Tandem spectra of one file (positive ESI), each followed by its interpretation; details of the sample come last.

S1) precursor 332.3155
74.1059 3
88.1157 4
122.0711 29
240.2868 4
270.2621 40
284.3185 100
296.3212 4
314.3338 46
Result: Ion formula C19H42NO3+; adduct and structure open. This scan alone may not settle the call. tR 7.3 min.

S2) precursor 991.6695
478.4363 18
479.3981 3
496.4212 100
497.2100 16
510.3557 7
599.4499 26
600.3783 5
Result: Ion formula C48H101N2O14P2+; adduct and structure open. This scan alone may not settle the call. (p = 0.95). tR 7.4 min.
Peak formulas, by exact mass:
600.3783 = C28H60NO8P2+
478.4363 = C27H61NO3P+

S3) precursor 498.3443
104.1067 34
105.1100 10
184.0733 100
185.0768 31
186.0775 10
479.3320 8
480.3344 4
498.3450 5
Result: Tentative composition C24H51NO7P+. What was isolated is the M+2 isotope of that ion. (p = 0.81). tR 7.4 min.

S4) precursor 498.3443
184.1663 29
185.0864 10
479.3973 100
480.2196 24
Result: Tentative composition C24H51NO7P+. What was isolated is the M+2 isotope of that ion. tR 7.4 min.

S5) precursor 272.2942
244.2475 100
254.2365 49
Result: Ion formula C17H38NO+; adduct and structure open. This scan alone may not settle the call. Some main peaks are unassigned, so the spectrum may be mixed. tR 7.4 min.

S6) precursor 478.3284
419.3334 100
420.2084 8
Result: Ion formula C24H49NO6P+; adduct and structure open. This scan alone may not settle the call. tR 7.4 min.

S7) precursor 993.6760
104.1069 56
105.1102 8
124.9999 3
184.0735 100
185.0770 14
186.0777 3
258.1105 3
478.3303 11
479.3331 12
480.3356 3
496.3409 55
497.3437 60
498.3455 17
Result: Tentative composition C48H101N2O14P2+. What was isolated is the M+2 isotope of that ion. (p = 0.88). tR 7.4 min.

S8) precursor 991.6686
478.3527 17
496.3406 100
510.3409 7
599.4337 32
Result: Ion formula C48H101N2O14P2+; adduct and structure open. This scan alone may not settle the call. (p = 0.96). tR 7.5 min.
Peak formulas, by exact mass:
599.4337 = C30H63O11+
478.3527 = C28H48NO5+

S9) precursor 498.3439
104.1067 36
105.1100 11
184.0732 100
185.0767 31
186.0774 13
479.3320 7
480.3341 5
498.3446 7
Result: Tentative composition C24H51NO7P+. What was isolated is the M+2 isotope of that ion. (p = 0.58). tR 7.5 min.

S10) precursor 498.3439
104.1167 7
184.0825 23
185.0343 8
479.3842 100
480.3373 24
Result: Tentative composition C24H51NO7P+. What was isolated is the M+2 isotope of that ion. tR 7.5 min.

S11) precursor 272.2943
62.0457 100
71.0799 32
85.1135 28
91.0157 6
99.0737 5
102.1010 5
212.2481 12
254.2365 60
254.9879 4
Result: Tentative composition C17H38NO+. This scan alone may not settle the call. tR 7.6 min.

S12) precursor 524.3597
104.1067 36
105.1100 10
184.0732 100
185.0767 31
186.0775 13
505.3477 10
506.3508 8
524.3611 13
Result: Tentative composition C26H53NO7P+. Likely class: Glycerophospholipids. What was isolated is the M+2 isotope of that ion. (p = 0.88). tR 7.6 min.

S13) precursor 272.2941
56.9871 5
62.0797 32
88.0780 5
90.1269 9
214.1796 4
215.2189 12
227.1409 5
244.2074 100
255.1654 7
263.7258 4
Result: Ion formula C17H38NO+; adduct and structure open. This scan alone may not settle the call. tR 7.7 min.

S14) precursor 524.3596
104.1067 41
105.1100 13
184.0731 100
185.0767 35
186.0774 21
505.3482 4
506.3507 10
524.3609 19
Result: Tentative composition C26H53NO7P+. What was isolated is the M+2 isotope of that ion. (p = 0.77). tR 7.7 min.

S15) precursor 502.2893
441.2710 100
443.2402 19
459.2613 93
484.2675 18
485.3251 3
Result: Ion formula C23H46NNaO7P+; adduct and structure open. This scan alone may not settle the call. tR 7.9 min.

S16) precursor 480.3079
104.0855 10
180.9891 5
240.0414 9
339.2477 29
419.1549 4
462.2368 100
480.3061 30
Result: Ion formula C23H47NO7P+; adduct and structure open. This scan alone may not settle the call. Some main peaks are unassigned, so the spectrum may be mixed. tR 8.0 min.

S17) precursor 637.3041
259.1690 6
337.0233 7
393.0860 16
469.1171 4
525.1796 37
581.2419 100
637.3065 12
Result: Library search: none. Formula candidates: C29H49O15+ (score 0.89, explains 97%). Top candidate: [M+H]+ of C29H48O15. If C29H49O15+: assigned ions: 581.2419 C25H41O15+, 525.1796 C21H33O15+, 469.1171 C17H25O15+, 393.0860 C11H21O15+, 337.0233 C7H13O15+, 259.1690 C17H23O2+. Losses from the precursor: C4H8 to 581.2419. tR 8.0 min.

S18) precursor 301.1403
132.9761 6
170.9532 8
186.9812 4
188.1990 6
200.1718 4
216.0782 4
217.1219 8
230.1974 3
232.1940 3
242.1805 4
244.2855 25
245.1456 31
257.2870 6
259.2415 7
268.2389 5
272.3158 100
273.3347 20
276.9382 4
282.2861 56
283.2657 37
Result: Tentative composition C16H22NaO4+. This ion alone may not settle the call. tR 8.0 min.

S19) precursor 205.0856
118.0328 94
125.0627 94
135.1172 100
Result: Ion formula C12H13O3+; adduct and structure open. This scan alone may not settle the call. tR 8.1 min.

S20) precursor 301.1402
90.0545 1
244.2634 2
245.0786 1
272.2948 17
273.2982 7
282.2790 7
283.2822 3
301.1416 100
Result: Tentative composition C16H22NaO4+. This ion alone may not settle the call. tR 8.2 min.

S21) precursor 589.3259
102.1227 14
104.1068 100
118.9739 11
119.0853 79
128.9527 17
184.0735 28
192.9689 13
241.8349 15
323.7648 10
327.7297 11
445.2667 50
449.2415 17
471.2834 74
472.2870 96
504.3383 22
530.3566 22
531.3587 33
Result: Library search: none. No formula scored well. Low-mass fragments fit 119.0853 C9H11+, 104.1068 C5H14NO+. Possible markers: 104.1068 (choline). tR 8.2 min.

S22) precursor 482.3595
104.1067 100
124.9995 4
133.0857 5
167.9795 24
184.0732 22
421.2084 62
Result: Likely the lipid LPC O-16:0 (C24H52NO6P, [M+H]+). (p = 0.77). tR 8.3 min.
Peak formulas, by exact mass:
184.0732 = C5H15NO4P+
104.1067 = C5H14NO+

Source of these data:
Species: Homo sapiens
Method: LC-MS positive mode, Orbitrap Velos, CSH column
Material: plasma
Extract: modified Folch chloroform/methanol
Project: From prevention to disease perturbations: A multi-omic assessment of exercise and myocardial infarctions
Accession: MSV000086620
